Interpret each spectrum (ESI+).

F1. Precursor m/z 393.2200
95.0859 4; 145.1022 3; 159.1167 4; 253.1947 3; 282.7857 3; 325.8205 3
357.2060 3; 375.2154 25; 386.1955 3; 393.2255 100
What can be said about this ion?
Fragments with one fitting formula: 159.1167 C12H15+, 95.0859 C7H11+. Formula: undetermined. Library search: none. RT 4.5 min.

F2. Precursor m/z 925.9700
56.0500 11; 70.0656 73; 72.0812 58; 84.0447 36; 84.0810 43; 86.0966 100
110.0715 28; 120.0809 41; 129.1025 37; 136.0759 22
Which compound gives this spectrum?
Fragments with one fitting formula: 136.0759 C8H10NO+, 120.0809 C8H10N+, 110.0715 C5H8N3+, 86.0966 C5H12N+, 84.0810 C5H10N+, 84.0447 C4H6NO+, 72.0812 C4H10N+, 70.0656 C4H8N+, 56.0500 C3H6N+. Possible markers: 136.0759 (tyrosine immonium), 120.0809 (phenylalanine immonium), 110.0715 (histidine immonium). Formula: undetermined. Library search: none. RT 4.7 min.

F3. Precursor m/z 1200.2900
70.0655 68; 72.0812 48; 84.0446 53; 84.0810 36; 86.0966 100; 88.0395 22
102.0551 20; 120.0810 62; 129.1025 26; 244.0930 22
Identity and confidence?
Fragments with one fitting formula: 120.0810 C8H10N+, 102.0551 C4H8NO2+, 88.0395 C3H6NO2+, 86.0966 C5H12N+, 84.0810 C5H10N+, 84.0446 C4H6NO+, 72.0812 C4H10N+, 70.0655 C4H8N+. Possible markers: 120.0810 (phenylalanine immonium), 86.0966 (leucine or isoleucine immonium), 84.0810 (lysine or pipecolate immonium). Formula: undetermined. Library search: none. RT 4.8 min.

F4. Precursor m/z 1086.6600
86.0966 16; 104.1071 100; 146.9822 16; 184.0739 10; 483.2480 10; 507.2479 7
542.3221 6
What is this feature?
Fragments with one fitting formula: 104.1071 C5H14NO+, 86.0966 C5H12N+. Possible markers: 104.1071 (choline). Formula: undetermined. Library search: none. RT 6.0 min.

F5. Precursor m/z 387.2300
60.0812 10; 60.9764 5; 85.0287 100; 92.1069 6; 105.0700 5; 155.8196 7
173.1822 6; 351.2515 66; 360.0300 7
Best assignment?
Fragments with one fitting formula: 105.0700 C8H9+, 85.0287 C4H5O2+, 60.0812 C3H10N+. Possible markers: 85.0287 (the acylcarnitine marker). Formula: undetermined. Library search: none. RT 6.1 min.

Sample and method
Source: Mus musculus
Instrument: Q Exactive
Preparation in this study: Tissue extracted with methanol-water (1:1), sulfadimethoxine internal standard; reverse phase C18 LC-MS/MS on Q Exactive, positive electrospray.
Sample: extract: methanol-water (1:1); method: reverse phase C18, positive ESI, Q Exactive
Study: ABX 3D Mouse Plates 1-16
